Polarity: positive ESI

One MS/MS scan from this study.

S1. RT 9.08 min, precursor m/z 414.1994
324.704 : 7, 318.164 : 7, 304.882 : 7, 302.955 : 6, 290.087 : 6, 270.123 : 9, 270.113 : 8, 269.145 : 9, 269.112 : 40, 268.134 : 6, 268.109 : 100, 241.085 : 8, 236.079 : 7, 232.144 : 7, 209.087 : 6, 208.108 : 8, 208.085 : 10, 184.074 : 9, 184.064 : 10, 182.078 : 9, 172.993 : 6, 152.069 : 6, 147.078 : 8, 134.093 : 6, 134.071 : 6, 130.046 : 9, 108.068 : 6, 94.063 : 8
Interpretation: Not annotated.
